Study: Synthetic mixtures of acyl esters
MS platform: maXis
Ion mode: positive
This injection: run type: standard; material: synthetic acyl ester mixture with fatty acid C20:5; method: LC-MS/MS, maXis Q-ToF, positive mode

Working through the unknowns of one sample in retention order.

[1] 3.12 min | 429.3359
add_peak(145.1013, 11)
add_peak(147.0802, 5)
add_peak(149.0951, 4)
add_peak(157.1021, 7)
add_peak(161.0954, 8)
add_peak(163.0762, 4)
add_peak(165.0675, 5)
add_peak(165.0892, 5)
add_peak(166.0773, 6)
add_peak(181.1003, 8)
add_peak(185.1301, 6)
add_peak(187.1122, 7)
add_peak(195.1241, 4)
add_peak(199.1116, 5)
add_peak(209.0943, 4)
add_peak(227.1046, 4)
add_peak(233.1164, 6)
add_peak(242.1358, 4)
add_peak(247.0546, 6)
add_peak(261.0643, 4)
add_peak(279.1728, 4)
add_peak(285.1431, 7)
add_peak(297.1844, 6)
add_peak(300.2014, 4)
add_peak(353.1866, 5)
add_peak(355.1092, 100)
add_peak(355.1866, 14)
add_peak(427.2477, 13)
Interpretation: Ion formula probably C28H45O3+. Much of the strong signal is not assigned to this ion.

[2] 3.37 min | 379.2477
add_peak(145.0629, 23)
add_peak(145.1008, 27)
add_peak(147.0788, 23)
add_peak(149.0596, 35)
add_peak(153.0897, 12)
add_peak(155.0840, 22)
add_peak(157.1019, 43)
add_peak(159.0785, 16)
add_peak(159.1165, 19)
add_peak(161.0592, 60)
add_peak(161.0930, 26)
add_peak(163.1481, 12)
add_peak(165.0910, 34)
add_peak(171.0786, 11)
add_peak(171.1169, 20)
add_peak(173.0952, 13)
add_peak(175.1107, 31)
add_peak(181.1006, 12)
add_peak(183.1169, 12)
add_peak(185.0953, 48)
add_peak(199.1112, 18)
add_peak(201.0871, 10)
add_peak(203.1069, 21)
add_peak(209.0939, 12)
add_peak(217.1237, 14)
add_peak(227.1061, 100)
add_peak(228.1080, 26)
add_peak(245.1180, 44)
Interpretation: Ion formula probably C22H35O5+.

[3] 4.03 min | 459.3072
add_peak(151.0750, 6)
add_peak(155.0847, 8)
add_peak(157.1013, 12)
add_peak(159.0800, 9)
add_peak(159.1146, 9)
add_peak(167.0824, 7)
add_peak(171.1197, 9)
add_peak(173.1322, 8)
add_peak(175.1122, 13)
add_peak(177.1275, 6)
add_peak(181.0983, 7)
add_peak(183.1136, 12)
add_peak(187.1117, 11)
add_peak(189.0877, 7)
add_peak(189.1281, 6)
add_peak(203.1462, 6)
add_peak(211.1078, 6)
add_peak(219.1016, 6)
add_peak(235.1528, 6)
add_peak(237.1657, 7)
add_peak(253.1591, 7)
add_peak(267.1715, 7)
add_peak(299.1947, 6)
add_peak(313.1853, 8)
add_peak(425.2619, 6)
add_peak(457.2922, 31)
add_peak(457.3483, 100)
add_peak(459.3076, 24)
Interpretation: By mass alone: 173.1322 C13H17+, 155.0847 C12H11+.

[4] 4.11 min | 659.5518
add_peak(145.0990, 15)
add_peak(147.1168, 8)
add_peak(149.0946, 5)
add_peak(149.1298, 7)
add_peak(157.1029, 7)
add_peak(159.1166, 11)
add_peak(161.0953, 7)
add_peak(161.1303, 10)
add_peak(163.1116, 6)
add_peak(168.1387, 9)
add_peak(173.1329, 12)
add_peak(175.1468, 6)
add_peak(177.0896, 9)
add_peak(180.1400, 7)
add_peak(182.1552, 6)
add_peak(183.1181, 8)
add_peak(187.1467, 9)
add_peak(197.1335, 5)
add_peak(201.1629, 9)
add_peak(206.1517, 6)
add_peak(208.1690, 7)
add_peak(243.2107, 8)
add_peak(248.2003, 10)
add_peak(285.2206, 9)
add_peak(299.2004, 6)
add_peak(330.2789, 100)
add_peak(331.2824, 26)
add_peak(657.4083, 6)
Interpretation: Possibly a dimer of the ion at 330.2789. By mass alone: 173.1329 C13H17+, 168.1387 C10H18NO+, 163.1116 C11H15O+, 159.1166 C12H15+, 147.1168 C11H15+.

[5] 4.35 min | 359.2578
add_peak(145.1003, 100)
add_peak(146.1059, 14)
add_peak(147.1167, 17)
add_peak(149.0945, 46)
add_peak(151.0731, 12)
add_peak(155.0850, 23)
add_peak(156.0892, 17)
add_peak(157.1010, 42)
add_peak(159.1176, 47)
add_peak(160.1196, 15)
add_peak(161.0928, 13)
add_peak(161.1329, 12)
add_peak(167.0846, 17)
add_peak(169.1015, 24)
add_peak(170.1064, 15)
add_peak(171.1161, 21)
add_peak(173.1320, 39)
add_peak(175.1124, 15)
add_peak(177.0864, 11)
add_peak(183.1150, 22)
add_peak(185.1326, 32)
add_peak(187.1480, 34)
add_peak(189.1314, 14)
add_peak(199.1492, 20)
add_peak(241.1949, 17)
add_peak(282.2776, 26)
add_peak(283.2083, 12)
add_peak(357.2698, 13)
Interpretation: A weak lead: FA 22:6;O methyl ester, C23H34O3, [M+H]+.
Fragment ions: 241.1949: C18H25+; 187.1480: C14H19+; 185.1326: C14H17+; 175.1124: C12H15O+; 173.1320: C13H17+; 171.1161: C13H15+; 167.0846: C13H11+; 161.1329: C12H17+; 155.0850: C12H11+; 147.1167: C11H15+

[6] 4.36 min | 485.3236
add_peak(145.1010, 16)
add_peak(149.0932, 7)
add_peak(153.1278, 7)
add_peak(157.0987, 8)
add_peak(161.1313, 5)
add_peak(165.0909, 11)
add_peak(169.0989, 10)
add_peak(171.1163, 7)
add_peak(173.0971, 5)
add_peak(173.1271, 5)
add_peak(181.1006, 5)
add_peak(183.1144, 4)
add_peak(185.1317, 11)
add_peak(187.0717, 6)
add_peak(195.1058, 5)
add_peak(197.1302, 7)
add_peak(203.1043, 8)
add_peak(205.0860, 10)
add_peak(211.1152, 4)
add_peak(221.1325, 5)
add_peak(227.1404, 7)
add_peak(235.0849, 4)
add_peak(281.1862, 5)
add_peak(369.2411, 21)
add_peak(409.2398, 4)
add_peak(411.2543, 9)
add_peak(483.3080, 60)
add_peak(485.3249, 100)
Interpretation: Ion formula probably C28H46NaO5+.
Fragment ions: 485.3249: C28H46NaO5+ (precursor); 281.1862: C18H26NaO+; 227.1404: C14H20NaO+; 221.1325: C17H17+; 205.0860: C12H13O3+; 203.1043: C11H16NaO2+; 187.0717: C10H12NaO2+; 185.1317: C14H17+; 181.1006: C14H13+; 171.1163: C13H15+; 165.0909: C10H13O2+; 161.1313: C12H17+; 153.1278: C10H17O+; 149.0932: C8H14NaO+

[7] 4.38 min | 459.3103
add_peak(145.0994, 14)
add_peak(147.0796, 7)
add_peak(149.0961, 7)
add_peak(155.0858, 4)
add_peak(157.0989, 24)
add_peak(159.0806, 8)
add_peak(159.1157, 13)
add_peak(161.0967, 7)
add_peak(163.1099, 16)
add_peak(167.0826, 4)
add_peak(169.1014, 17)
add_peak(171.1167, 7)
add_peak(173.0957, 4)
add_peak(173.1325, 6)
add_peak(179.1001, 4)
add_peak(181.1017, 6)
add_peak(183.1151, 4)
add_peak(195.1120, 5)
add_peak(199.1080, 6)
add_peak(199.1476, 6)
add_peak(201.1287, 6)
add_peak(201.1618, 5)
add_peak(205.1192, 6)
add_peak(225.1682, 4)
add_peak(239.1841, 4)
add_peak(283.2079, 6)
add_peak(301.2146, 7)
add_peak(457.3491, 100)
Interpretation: Ion formula probably C28H43O5+. Much of the strong signal is not assigned to this ion.

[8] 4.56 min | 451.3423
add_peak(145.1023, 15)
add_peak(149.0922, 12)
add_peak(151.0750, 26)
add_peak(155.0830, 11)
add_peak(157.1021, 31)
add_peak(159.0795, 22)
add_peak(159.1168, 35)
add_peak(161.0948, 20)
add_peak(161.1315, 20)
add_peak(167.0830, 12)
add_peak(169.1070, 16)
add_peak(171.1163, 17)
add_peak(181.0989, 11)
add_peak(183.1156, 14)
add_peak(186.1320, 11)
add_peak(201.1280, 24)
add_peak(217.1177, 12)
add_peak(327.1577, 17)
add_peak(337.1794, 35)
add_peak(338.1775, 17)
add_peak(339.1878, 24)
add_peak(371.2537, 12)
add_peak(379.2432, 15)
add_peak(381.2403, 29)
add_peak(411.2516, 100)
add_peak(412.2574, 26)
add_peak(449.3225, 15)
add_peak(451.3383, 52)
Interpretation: Ion formula probably C27H47O5+. Much of the strong signal is not assigned to this ion.

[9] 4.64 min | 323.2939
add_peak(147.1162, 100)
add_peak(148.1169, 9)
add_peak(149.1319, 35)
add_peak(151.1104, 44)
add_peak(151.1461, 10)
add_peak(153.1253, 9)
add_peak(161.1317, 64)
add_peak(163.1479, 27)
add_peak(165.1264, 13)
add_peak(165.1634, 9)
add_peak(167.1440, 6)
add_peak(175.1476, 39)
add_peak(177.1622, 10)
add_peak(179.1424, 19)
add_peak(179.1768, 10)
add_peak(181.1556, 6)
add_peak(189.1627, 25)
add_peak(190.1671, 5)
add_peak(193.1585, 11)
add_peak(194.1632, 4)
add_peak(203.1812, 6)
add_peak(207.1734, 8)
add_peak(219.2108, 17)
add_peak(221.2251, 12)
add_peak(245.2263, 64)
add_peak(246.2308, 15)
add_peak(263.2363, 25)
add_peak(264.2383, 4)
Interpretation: A weak lead: FA 18:2 ester of isopropanol, C21H38O2, [M+H]+.
Fragment ions: 263.2363: C18H31O+; 245.2263: C18H29+; 221.2251: C16H29+; 219.2108: C16H27+; 207.1734: C14H23O+; 193.1585: C13H21O+; 179.1424: C12H19O+; 175.1476: C13H19+; 165.1634: C12H21+; 165.1264: C11H17O+; 163.1479: C12H19+; 161.1317: C12H17+; 149.1319: C11H17+; 147.1162: C11H15+

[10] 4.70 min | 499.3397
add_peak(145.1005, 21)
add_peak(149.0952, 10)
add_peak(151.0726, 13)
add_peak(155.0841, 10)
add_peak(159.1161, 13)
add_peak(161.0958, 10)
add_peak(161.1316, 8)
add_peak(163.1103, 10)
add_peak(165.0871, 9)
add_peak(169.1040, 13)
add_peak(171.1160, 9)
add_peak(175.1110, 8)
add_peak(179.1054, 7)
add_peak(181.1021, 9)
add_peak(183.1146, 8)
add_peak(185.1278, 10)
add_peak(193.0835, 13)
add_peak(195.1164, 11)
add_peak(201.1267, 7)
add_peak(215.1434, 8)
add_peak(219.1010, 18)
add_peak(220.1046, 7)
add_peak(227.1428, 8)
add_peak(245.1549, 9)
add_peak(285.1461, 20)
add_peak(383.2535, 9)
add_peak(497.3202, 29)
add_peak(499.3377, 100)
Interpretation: Ion formula probably C29H48NaO5+. This ion alone may not settle the call.
Fragment ions: 499.3377: C29H48NaO5+ (precursor); 383.2535: C23H36NaO3+; 285.1461: C16H22NaO3+; 227.1428: C16H19O+; 219.1010: C13H15O3+; 215.1434: C15H19O+; 201.1267: C14H17O+; 195.1164: C15H15+; 193.0835: C9H14NaO3+; 179.1054: C11H15O2+; 175.1110: C12H15O+; 171.1160: C13H15+; 161.1316: C12H17+; 161.0958: C11H13O+; 159.1161: C12H15+; 151.0726: C7H12NaO2+; 149.0952: C10H13O+

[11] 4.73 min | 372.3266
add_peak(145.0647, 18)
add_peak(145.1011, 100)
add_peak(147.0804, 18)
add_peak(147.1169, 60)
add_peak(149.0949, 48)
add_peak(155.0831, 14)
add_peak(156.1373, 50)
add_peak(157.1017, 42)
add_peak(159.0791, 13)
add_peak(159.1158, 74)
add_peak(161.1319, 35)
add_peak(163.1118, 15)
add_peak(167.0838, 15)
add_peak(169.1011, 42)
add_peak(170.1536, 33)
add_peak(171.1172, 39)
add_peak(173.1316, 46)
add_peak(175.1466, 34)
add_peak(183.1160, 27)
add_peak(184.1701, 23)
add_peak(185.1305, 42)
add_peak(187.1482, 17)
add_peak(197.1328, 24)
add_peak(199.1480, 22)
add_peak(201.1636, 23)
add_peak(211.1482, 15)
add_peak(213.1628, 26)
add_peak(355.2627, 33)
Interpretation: Ion formula probably C25H42NO+.
Fragment ions: 213.1628: C16H21+; 201.1636: C15H21+; 199.1480: C15H19+; 197.1328: C15H17+; 187.1482: C14H19+; 184.1701: C11H22NO+; 183.1160: C14H15+; 173.1316: C13H17+; 171.1172: C13H15+; 170.1536: C10H20NO+; 163.1118: C11H15O+; 161.1319: C12H17+; 159.1158: C12H15+; 156.1373: C9H18NO+; 149.0949: C10H13O+; 147.1169: C11H15+; 147.0804: C10H11O+; 145.0647: C10H9O+

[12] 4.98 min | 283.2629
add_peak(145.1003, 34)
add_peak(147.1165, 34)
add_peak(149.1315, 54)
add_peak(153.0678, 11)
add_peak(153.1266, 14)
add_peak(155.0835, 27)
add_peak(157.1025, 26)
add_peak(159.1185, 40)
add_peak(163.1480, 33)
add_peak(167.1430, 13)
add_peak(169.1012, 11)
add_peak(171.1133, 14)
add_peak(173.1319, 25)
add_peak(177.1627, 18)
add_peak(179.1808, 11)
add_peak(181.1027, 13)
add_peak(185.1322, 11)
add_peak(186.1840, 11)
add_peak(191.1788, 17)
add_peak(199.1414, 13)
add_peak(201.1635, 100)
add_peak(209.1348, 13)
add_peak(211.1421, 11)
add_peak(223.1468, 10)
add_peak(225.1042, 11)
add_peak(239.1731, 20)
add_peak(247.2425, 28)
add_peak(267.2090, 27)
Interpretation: C18H35O2+; most likely C18H34O2 as [M+H]+. No structure assigned. Much of the strong signal is not assigned to this ion.

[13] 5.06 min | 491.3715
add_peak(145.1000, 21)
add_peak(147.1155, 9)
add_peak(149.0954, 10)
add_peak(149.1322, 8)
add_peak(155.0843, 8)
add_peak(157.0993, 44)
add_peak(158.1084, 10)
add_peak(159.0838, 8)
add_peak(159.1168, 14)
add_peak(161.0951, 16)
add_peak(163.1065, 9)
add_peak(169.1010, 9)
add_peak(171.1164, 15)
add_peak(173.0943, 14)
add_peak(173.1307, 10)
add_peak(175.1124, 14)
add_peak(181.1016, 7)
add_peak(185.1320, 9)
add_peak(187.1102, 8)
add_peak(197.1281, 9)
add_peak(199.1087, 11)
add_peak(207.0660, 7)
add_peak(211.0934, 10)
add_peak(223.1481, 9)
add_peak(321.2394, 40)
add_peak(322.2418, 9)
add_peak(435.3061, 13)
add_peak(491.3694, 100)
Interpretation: Ion formula probably C30H51O5+. A better scan would help confirm this.

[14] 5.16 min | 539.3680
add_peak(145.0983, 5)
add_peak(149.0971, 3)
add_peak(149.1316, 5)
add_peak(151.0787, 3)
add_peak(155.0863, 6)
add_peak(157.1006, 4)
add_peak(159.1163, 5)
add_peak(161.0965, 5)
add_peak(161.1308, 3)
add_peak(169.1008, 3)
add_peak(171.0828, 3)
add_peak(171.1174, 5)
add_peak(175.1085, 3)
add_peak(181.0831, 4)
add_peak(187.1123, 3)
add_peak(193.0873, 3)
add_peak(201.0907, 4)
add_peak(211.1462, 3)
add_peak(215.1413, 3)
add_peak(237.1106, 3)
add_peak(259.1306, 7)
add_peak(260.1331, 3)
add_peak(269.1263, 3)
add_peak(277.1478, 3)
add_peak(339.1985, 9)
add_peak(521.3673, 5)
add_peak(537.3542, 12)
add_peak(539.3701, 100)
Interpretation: By mass alone: 159.1163 C12H15+, 149.1316 C11H17+.

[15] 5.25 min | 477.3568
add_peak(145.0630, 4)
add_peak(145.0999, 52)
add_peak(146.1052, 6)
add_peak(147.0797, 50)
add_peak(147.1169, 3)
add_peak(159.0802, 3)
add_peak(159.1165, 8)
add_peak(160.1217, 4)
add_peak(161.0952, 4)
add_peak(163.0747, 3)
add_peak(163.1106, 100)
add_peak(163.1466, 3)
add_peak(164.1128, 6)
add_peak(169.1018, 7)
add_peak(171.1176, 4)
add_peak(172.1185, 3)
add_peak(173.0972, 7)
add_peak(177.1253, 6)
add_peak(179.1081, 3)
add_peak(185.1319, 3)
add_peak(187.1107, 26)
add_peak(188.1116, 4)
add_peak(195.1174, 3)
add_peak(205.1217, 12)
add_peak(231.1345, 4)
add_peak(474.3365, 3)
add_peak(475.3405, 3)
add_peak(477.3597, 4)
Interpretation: Ion formula probably C29H49O5+.
Fragment ions: 477.3597: C29H49O5+ (precursor); 205.1217: C13H17O2+; 187.1107: C13H15O+; 163.1106: C11H15O+; 161.0952: C11H13O+; 159.1165: C12H15+; 147.0797: C10H11O+
